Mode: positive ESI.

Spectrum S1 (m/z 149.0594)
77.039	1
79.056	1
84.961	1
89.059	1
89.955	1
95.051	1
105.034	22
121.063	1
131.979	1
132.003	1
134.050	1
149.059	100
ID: Ion C9H9O2+, likely [M+H]+ of C9H8O2; structure open. Observed at 0.5 min.

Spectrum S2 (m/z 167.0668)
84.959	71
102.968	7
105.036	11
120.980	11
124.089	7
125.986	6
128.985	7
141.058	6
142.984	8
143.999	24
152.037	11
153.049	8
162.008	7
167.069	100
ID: Reads as inorganic or metal-containing ion. This scan alone may not settle the call. (p = 0.62). Observed at 0.6 min.

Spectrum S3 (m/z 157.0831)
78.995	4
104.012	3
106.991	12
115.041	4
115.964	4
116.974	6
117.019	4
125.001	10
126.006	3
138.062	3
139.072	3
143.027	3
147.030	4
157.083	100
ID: Tentative composition C6H14NaO3+. The call may need more than this one scan. Observed at 0.6 min.

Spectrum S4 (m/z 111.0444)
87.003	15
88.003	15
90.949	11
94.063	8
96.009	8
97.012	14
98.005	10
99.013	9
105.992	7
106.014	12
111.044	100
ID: Tentative composition C6H7O2+. This scan alone may not settle the call. Observed at 0.7 min.

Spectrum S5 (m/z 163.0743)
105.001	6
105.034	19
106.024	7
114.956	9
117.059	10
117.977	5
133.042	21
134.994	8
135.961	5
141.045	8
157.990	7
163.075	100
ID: Tentative composition C10H11O2+. This scan alone may not settle the call. Observed at 0.7 min.

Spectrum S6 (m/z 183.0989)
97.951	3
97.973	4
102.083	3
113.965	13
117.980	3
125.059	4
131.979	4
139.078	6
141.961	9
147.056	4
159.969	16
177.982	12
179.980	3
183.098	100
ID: Reads as inorganic or metal-containing ion. This scan alone may not settle the call. (p = 0.78). Observed at 0.9 min.

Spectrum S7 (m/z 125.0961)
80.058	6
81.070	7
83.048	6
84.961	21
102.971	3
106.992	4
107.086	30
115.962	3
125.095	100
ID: Ion C8H13O+, likely [M+H]+ of C8H12O; structure open. This scan alone may not settle the call. (p = 0.80). Observed at 1.0 min.
Annotated peaks: m/z 125.095 C8H13O+ precursor | m/z 107.086 C8H11+ loss of H2O | m/z 83.048 C5H7O+ loss of C3H6 | m/z 81.070 C6H9+ loss of C2H4O
Chance of each structure for C8H12O [M+H]+: 3-propan-2-ylidenecyclopentan-1-one, CC(C)=C1CCC(=O)C1 (4%) | 3,5-Dimethyl-2-cyclohexen-1-one, CC1=CC(=O)CC(C)C1 (4%) | 2,4-dimethylcyclohex-2-en-1-one, CC1=CC(C)CCC1=O (4%) | 1-(5-methylcyclopenten-1-yl)ethanone, CC(=O)C1=CCCC1C (3%) | 2,3-Dimethyl-2-cyclohexen-1-one, CC1=C(C)C(=O)CCC1 (3%) | something else (82%)

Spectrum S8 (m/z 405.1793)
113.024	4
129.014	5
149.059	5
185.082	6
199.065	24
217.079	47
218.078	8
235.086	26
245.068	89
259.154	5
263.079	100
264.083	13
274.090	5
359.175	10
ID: Tentative composition C24H25N2O4+. This scan alone may not settle the call. Observed at 1.0 min.

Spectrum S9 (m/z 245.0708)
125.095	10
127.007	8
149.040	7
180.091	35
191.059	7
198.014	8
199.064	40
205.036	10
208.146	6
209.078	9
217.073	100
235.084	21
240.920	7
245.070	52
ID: Reads as metal adduct ion. This scan alone may not settle the call. (p = 0.76). Observed at 1.0 min.

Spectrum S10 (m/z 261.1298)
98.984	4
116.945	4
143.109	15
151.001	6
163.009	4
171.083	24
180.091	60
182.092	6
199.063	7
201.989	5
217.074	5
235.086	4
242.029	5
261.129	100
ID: Tentative composition C10H22NaO6+. Another ion of the same compound would help confirm this. Observed at 1.0 min.

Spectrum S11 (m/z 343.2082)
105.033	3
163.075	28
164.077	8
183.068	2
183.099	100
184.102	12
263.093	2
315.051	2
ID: The ion is C16H32NaO6+. This scan alone may not settle the call. (p = 0.96). Observed at 1.0 min.
Annotated peaks: m/z 183.099 C8H16NaO3+ loss of C8H16O3 | m/z 163.075 C10H11O2+ loss of C6H21NaO4

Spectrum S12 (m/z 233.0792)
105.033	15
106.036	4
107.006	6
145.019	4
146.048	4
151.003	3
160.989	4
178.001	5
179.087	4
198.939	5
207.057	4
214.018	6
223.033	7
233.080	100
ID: Tentative composition C13H13O4+. This scan alone may not settle the call. Observed at 1.1 min.

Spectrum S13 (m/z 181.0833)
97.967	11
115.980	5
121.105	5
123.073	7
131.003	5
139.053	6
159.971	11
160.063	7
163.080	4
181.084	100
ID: Tentative composition C8H14NaO3+. Another ion of the same compound would help confirm this. Observed at 1.2 min.

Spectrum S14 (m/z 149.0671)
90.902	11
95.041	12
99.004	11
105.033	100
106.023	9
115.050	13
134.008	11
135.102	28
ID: No confident formula. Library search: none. Observed at 1.3 min.

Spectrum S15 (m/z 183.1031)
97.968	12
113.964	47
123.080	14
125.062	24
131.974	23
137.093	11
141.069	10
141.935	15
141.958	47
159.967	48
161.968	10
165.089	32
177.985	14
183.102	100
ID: Reads as inorganic or metal-containing ion. This scan alone may not settle the call. (p = 0.78). Observed at 1.5 min.

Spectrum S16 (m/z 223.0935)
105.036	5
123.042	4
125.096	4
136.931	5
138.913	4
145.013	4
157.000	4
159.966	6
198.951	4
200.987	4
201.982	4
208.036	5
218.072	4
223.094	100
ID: Tentative composition C10H16NaO4+. This scan alone may not settle the call. Observed at 1.5 min.

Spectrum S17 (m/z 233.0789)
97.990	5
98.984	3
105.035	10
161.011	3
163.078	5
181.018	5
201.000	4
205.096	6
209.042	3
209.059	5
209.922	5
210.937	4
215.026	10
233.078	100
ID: The ion is C11H14NaO4+. Another ion of the same compound would help confirm this. Observed at 1.7 min.

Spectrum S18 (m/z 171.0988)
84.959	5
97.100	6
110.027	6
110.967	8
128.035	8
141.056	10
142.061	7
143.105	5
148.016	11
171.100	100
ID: Tentative composition C7H16NaO3+. This scan alone may not settle the call. Observed at 1.8 min.

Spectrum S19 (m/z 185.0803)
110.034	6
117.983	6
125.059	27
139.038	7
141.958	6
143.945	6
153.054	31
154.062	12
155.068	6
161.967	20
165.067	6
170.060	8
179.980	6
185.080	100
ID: The ion is C9H13O4+. Observed at 1.9 min.

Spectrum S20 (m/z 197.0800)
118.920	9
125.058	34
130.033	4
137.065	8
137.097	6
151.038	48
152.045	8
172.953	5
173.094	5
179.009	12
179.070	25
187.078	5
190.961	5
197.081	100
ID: The ion is C10H13O4+. This scan alone may not settle the call. Observed at 2.0 min.

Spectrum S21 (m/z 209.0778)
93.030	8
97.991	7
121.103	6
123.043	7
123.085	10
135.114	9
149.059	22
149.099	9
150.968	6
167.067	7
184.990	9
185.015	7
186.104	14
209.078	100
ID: Tentative composition C9H14NaO4+. This scan alone may not settle the call. Observed at 2.0 min.

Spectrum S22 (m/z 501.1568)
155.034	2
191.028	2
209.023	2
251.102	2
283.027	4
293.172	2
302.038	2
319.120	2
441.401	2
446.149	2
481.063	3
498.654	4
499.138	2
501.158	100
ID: Tentative composition C20H30NaO13+. This scan alone may not settle the call. Observed at 2.0 min.

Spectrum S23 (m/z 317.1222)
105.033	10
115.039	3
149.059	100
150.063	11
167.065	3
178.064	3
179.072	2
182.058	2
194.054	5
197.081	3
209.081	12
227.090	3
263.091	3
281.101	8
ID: Ion C14H21O8+, likely [M+H]+ of C14H20O8; structure open. (p = 0.82). Observed at 2.1 min.
Annotated peaks: m/z 281.101 C14H17O6+ loss of 2 H2O | m/z 209.081 C11H13O4+ loss of C3H8O4 | m/z 149.059 C9H9O2+ loss of C5H12O6 | m/z 105.033 C7H5O+

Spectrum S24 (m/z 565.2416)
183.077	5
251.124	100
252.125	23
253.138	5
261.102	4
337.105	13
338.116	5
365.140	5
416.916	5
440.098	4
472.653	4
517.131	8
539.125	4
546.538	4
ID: Tentative composition C30H38NaO9+. This scan alone may not settle the call. (p = 0.77). Observed at 2.1 min.
Annotated peaks: m/z 251.124 C12H20NaO4+
Chance of each structure for C30H38O9 [M+Na]+: 7-Deacetoxy-7-Oxokhivorin, CC(=O)OC1CC(OC(C)=O)C2(C)C(CC(=O)C3(C)C2CCC2(C)C(c4ccoc4)OC(=O)C4OC423)C1(C)C (16%) | something else (84%)

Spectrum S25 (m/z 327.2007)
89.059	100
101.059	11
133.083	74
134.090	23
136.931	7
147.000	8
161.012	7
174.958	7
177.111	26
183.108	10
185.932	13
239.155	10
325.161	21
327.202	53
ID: C14H30O8, seen as [M+H]+; assigned to heptaethylene glycol, OCCOCCOCCOCCOCCOCCOCCO. Observed at 2.1 min.

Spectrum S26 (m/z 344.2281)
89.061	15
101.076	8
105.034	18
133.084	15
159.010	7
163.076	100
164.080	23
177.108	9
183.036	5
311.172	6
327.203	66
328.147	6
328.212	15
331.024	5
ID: [M+NH4]+ of C14H30O8; best candidate, uncertain: heptaethylene glycol, OCCOCCOCCOCCOCCOCCOCCO. This scan alone may not settle the call. (p = 0.52). Observed at 2.1 min.
Annotated peaks: m/z 327.203 C14H31O8+ loss of NH3 | m/z 163.076 C10H11O2+ loss of C4H23NO6 | m/z 105.034 C7H5O+
Chance of each structure for C14H30O8 [M+NH4]+: heptaethylene glycol, OCCOCCOCCOCCOCCOCCOCCO (52%) | something else (48%)

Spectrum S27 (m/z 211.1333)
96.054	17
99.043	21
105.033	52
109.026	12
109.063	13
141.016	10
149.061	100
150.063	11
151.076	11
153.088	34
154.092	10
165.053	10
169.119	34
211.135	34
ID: Ion C12H19O3+, likely [M+H]+ of C12H18O3; structure open. This scan alone may not settle the call. (p = 0.89). Observed at 2.2 min.
Annotated peaks: m/z 211.135 C12H19O3+ precursor | m/z 149.061 C9H9O2+ loss of C3H10O | m/z 105.033 C7H5O+ loss of C5H14O2 | m/z 99.043 C5H7O2+ loss of C7H12O

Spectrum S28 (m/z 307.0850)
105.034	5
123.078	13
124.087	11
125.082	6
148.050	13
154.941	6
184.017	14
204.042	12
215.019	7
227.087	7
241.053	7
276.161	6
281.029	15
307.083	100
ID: Low-mass fragments fit 125.082 C5H9N4+. No confident formula. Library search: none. Observed at 2.2 min.

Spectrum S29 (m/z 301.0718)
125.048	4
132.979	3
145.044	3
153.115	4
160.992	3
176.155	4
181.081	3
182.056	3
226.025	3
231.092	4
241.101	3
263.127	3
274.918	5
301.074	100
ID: Tentative composition C16H14ClN2O2+. This scan alone may not settle the call. Observed at 2.2 min.

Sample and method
Species: Homo sapiens
Instrument: maXis
Preparation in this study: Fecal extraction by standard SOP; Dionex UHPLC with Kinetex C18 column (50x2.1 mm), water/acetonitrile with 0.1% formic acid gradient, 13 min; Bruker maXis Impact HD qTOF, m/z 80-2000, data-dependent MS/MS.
Sample: material: feces
Data set: Danone fermentation study
Repository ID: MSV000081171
